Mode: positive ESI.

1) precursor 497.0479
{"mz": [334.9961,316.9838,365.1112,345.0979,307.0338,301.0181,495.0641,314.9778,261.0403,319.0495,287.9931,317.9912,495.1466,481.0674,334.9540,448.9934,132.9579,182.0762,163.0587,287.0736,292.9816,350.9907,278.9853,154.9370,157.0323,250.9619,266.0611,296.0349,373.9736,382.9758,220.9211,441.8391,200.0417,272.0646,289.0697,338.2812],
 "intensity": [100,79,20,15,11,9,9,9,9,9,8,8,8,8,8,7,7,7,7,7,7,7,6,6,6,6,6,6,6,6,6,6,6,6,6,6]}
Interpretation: Precursor loses C6H10O5 to 334.9961, C6H12O6 to 316.9838. Elutes at 0.3 min.

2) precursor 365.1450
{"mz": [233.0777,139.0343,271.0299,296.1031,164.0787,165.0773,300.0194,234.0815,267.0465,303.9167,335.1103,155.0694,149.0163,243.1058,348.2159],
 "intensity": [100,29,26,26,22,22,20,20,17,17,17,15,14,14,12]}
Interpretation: Formula candidates: C16H21N4O6+ (71% of fragment height). Elutes at 0.8 min.

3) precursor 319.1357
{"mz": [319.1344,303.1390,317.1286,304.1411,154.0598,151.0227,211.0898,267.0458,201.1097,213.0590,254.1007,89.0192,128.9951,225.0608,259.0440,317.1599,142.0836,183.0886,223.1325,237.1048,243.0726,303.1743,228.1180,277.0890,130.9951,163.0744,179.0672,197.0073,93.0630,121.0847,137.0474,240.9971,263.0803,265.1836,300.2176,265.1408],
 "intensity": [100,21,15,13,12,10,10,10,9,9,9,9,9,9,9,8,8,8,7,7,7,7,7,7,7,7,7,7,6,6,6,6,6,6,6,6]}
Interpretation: Precursor loses C3H6 to 277.0890. By mass alone: 121.0847 C5H13O3+. Elutes at 2.2 min.

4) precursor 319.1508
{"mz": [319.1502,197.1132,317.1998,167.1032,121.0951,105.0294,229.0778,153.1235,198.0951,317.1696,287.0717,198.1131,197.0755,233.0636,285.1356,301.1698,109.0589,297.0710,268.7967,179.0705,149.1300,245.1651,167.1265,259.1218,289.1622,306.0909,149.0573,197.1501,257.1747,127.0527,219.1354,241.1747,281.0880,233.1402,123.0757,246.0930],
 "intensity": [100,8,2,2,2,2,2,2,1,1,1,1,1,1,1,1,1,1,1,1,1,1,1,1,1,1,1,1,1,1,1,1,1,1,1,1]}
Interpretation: Ion formula probably C16H24NaO5+. This spectrum alone may not be enough to confirm it. Elutes at 3.7 min.

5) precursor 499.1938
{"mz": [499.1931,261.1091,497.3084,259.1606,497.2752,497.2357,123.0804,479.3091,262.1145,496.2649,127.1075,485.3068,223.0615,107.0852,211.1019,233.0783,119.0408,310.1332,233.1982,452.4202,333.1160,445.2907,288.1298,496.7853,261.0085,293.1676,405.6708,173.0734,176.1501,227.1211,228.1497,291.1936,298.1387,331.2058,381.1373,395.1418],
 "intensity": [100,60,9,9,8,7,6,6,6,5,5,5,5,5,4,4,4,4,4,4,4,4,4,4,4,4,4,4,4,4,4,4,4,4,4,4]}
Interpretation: Ion formula probably C25H32NaO9+. Elutes at 3.8 min.
Peaks: 107.0852 C8H11+ | 123.0804 C8H11O+ | 223.0615 C11H11O5+ | 395.1418 C21H24NaO6+ loss of C4H8O3 | 499.1931 C25H32NaO9+ precursor

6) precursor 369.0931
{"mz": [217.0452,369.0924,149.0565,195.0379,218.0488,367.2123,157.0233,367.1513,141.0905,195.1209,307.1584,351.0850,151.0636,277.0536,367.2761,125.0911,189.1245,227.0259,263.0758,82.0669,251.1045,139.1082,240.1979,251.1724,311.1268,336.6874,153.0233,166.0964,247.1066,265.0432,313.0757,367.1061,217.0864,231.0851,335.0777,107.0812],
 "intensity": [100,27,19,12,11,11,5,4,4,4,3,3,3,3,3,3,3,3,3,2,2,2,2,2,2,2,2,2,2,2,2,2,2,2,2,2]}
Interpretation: Ion formula probably C18H18NaO7+. This scan alone may not settle the call. Elutes at 4.0 min.
Peaks: 141.0905 C8H13O2+ | 149.0565 C7H10NaO2+ | 217.0452 C10H10NaO4+ loss of C8H8O3 | 369.0924 C18H18NaO7+ precursor

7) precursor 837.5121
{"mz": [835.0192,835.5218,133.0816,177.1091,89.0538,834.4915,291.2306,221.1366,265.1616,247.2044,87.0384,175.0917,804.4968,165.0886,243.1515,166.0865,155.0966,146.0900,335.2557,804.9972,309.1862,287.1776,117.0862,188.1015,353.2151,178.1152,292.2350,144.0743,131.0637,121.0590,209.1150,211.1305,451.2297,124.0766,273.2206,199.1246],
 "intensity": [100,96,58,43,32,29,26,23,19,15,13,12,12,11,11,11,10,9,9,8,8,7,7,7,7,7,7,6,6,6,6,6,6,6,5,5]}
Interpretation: By mass alone: 146.0900 C5H12N3O2+, 124.0766 C7H10NO+. Elutes at 4.6 min.

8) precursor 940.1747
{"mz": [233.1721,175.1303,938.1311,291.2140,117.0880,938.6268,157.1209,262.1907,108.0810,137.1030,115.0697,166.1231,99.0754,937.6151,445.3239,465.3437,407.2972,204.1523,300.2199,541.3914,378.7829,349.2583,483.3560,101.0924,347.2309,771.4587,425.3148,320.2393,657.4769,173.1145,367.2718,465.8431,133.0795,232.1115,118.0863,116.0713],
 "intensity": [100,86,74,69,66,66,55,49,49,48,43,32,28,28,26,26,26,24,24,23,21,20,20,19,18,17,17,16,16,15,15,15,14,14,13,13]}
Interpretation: By mass alone: 118.0863 C5H12NO2+, 108.0810 C7H10N+. Elutes at 7.2 min.

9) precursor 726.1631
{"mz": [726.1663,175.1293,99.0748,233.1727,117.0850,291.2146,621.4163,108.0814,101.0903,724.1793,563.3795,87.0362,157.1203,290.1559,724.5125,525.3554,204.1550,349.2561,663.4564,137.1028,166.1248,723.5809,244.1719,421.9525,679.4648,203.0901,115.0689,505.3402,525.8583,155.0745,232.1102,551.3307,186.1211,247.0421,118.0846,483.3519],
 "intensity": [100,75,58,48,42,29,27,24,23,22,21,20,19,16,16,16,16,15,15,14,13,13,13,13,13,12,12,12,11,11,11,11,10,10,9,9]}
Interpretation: By mass alone: 118.0846 C5H12NO2+, 108.0814 C7H10N+. Elutes at 7.2 min.

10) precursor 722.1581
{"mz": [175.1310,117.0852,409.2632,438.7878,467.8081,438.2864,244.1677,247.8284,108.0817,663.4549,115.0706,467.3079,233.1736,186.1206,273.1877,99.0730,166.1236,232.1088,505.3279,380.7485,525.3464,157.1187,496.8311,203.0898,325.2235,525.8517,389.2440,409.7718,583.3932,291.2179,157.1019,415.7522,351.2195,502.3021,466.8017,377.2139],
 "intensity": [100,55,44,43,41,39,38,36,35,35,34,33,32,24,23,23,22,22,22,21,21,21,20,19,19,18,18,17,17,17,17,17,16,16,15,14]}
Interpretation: By mass alone: 166.1236 C10H16NO+, 108.0817 C7H10N+. Elutes at 7.2 min.

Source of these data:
Sample origin: Homo sapiens
Acquired on: maXis
Sample: material: skin; clinical group: healthy
Data set: DrugMetabolism
Repository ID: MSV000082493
